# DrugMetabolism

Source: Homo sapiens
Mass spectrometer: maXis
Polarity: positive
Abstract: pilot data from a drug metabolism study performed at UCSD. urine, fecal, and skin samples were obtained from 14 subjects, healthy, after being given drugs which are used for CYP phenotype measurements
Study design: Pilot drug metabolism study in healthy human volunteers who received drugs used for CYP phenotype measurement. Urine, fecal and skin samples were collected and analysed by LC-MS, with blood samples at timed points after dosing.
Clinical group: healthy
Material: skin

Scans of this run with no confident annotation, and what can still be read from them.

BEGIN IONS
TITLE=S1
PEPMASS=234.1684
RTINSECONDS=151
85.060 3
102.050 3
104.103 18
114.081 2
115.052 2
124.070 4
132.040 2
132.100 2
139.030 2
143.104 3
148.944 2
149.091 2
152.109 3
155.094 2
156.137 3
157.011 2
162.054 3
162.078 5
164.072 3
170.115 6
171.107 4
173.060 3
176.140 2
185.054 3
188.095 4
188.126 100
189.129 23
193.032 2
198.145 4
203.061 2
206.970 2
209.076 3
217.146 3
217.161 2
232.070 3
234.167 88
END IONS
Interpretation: Tentative composition C11H24NO4+.
Peak assignments: 170.115 = C9H16NO2+ (C2H8O2 lost); 188.126 = C9H18NO3+ (C2H6O lost); 234.167 = precursor
Candidates for C11H23NO4 [M+H]+, with the chance of each: N-(3-ethoxypropyl)-2,4-dihydroxy-3,3-dimethylbutanamide, CCOCCCNC(=O)C(O)C(C)(C)CO, p=38%; none of these, p=62%

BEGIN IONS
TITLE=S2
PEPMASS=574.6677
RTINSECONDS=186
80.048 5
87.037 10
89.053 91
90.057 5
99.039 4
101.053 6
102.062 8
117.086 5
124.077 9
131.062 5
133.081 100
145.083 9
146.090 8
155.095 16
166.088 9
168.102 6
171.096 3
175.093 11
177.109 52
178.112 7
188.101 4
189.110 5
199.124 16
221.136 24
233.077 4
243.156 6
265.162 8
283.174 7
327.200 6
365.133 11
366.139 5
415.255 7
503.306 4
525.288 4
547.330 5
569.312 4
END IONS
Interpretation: Fragments with one fitting formula: 146.090 C5H12N3O2+, 124.077 C7H10NO+.

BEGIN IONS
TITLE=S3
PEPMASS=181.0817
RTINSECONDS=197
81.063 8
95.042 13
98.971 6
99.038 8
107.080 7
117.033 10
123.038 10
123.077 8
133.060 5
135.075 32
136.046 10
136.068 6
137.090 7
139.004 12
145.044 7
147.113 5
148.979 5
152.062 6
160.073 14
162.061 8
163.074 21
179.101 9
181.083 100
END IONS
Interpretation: Precursor loses CH2O2 to 135.075, C2H2O3 to 107.080.

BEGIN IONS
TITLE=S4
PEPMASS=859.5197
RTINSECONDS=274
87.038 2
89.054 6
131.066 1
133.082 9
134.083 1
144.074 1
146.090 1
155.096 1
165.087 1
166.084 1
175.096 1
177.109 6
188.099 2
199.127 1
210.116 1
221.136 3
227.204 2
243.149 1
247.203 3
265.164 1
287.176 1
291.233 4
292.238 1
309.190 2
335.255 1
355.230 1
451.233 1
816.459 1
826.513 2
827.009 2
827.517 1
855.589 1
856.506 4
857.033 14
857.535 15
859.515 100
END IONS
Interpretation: Fragments with one fitting formula: 146.090 C5H12N3O2+, 144.074 C5H10N3O2+.

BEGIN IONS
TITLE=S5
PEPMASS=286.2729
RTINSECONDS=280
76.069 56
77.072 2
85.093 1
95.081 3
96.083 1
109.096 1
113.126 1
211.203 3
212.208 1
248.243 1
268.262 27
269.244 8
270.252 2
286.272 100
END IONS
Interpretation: Tentative composition C17H36NO2+.

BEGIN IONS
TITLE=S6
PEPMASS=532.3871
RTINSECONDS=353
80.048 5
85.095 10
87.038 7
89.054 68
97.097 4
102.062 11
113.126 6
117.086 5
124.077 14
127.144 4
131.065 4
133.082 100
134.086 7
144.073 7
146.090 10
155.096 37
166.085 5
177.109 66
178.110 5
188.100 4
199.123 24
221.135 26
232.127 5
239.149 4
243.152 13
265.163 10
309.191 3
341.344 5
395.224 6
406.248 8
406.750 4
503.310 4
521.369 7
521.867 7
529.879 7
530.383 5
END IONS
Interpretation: Fragments with one fitting formula: 146.090 C5H12N3O2+, 124.077 C7H10NO+.
